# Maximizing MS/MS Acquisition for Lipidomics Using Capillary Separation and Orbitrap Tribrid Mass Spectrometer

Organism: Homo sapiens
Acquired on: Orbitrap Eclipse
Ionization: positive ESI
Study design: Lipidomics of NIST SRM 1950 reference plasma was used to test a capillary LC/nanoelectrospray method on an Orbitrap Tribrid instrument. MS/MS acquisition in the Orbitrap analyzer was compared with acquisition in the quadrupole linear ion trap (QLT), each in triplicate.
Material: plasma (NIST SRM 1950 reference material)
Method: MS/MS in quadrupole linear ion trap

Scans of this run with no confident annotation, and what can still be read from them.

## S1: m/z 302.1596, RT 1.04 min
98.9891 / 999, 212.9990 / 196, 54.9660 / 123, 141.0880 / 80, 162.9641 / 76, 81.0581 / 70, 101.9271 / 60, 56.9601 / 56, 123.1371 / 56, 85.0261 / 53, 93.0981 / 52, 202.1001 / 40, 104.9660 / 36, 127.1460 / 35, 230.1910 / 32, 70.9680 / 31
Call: Best ion formula, uncertain: C14H24NO6+. A better scan would help confirm this. Much of the strong signal is not assigned to this ion.

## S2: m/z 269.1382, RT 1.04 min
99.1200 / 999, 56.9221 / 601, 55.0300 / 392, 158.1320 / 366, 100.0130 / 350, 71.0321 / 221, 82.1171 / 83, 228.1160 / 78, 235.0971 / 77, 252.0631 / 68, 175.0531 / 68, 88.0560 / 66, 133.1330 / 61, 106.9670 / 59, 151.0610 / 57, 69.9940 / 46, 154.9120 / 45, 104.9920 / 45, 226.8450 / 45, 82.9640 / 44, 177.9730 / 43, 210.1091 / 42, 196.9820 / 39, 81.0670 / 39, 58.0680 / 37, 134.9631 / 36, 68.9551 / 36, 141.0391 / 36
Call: Best ion formula, uncertain: C14H21O5+. This ion alone may not settle the call. Much of the strong signal is not assigned to this ion.

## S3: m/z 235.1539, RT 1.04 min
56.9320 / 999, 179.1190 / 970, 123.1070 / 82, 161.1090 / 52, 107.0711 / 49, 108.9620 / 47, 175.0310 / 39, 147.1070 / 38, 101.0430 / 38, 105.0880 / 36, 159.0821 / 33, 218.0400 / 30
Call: The ion is C11H23O5+. A better scan would help confirm this.

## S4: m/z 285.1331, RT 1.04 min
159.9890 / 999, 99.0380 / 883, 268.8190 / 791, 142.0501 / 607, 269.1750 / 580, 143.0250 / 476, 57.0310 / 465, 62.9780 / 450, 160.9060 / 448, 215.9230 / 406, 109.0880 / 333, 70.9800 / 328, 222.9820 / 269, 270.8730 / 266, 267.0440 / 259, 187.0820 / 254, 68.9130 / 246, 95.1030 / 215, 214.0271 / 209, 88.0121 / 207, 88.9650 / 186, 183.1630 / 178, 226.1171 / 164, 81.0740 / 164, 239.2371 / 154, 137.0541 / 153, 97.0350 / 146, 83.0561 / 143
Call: Best ion formula, uncertain: C14H21O6+. This ion alone may not settle the call. Much of the strong signal is not assigned to this ion.

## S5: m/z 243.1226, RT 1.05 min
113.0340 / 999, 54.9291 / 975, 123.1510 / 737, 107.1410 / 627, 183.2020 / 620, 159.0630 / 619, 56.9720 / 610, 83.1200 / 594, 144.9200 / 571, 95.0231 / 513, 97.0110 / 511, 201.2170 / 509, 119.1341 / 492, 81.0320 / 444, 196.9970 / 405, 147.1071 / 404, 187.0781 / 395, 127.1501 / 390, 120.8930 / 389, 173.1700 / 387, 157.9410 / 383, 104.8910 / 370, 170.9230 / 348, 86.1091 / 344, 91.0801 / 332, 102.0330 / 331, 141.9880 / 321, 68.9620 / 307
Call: Best ion formula, uncertain: C12H19O5+. This ion alone may not settle the call. Much of the strong signal is not assigned to this ion.

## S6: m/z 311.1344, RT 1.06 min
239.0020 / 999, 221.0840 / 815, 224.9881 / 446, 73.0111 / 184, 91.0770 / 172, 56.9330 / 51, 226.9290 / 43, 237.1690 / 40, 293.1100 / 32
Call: Reads as siloxane background ion. A better scan would help confirm this. (p = 0.93)

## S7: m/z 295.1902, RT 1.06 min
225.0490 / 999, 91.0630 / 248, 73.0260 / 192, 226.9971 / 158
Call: Reads as siloxane background ion. A better scan would help confirm this. (p = 0.93)

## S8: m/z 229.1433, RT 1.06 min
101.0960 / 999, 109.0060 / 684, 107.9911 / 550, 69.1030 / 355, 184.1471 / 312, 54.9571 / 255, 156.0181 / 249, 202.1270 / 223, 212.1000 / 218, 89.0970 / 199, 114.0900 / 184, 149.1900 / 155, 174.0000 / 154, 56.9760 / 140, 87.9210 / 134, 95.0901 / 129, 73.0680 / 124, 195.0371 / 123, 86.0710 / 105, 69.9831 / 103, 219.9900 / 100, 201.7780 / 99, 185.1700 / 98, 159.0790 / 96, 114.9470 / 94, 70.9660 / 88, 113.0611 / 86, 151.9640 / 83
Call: Best ion formula, uncertain: C12H21O4+. Much of the strong signal is not assigned to this ion.

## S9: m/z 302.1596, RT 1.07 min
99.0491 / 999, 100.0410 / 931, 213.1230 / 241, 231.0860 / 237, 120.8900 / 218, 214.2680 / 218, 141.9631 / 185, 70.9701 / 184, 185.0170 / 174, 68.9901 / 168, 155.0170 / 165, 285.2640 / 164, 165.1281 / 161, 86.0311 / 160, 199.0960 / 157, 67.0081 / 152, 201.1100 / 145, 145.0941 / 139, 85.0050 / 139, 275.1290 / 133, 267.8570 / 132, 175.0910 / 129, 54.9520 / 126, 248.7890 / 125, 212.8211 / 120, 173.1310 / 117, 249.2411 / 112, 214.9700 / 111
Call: Best ion formula, uncertain: C14H24NO6+. A better scan would help confirm this. Much of the strong signal is not assigned to this ion.

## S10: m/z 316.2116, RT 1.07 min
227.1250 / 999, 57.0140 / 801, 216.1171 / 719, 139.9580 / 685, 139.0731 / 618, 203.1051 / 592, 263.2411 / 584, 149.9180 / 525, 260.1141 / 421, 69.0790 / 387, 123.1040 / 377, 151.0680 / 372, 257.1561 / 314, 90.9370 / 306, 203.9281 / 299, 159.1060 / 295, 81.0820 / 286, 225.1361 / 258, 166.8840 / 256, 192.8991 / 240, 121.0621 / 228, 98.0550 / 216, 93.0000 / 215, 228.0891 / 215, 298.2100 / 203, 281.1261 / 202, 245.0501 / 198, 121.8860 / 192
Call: Best ion formula, uncertain: C16H30NO5+. Much of the strong signal is not assigned to this ion.

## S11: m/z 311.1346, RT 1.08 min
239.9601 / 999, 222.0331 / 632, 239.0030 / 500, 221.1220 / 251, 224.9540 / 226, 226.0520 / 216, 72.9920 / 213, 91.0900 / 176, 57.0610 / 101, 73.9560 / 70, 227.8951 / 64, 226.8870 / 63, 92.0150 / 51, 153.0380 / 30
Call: Reads as siloxane background ion. A better scan would help confirm this. (p = 0.93)

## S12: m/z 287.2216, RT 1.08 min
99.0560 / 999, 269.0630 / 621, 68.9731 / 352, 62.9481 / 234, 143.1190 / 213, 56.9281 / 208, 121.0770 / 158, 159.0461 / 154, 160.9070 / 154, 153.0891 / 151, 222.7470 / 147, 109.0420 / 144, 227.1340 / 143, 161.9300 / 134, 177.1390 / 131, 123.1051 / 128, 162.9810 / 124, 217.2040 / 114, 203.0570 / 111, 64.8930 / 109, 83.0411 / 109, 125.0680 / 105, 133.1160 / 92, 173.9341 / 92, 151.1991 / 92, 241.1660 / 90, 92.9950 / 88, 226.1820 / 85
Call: Best ion formula, uncertain: C16H31O4+. A better scan would help confirm this. Much of the strong signal is not assigned to this ion.

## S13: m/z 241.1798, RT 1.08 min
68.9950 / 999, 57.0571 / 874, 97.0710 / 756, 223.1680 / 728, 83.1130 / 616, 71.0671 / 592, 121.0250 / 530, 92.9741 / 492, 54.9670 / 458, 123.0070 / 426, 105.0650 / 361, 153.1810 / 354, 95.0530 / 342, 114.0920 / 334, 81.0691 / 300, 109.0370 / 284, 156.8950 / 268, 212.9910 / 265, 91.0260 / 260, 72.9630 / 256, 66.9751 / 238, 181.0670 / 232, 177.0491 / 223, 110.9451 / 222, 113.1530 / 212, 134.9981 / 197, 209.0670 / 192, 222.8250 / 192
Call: Best ion formula, uncertain: C14H25O3+. Much of the strong signal is not assigned to this ion.

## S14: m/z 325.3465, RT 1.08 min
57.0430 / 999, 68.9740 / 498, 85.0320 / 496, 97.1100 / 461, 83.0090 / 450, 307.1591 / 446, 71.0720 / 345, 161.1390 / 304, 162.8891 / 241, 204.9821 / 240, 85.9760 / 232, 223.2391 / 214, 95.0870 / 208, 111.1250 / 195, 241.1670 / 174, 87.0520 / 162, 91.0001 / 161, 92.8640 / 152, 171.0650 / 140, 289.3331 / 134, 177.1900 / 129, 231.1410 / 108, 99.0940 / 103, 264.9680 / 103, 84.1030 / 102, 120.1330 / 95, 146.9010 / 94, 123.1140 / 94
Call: No confident match or formula.

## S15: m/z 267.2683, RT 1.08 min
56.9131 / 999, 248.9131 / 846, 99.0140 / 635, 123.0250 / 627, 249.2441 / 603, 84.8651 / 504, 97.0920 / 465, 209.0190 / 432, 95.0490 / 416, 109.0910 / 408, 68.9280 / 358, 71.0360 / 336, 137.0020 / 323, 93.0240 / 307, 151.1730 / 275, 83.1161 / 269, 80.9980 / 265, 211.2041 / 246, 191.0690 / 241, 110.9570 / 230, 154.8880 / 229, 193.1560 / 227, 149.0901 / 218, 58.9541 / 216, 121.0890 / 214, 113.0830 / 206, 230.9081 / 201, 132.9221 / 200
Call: Losses from the precursor: C4H8 to 211.2041.

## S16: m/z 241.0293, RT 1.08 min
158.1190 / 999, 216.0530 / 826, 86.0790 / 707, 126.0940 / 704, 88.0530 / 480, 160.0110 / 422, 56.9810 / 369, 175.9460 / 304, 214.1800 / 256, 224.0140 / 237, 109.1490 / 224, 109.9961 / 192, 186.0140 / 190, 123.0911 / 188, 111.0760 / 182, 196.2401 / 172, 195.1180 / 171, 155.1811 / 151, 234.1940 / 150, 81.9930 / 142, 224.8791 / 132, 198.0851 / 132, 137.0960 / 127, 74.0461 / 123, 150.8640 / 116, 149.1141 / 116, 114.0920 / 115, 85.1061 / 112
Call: Unassigned.

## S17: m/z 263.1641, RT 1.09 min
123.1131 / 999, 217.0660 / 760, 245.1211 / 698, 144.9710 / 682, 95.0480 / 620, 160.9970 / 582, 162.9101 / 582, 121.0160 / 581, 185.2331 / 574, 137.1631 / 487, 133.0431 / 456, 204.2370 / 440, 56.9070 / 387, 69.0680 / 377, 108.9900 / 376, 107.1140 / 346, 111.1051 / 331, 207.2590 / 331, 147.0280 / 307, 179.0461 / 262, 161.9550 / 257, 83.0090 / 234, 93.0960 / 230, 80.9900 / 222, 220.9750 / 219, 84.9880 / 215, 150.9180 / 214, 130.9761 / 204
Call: Best ion formula, uncertain: C16H23O3+. Much of the strong signal is not assigned to this ion.

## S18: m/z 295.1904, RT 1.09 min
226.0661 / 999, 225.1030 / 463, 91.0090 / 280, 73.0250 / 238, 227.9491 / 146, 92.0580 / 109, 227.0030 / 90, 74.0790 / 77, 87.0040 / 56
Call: Reads as siloxane background ion. A better scan would help confirm this. (p = 0.93)

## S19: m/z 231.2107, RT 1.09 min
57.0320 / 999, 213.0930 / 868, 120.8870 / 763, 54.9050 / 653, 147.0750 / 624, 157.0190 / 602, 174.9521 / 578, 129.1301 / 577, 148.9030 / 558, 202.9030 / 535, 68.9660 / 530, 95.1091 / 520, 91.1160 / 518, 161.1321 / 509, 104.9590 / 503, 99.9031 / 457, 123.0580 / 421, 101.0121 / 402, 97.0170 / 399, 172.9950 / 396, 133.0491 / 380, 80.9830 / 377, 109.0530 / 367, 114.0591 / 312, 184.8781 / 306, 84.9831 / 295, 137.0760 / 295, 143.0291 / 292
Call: No annotation.
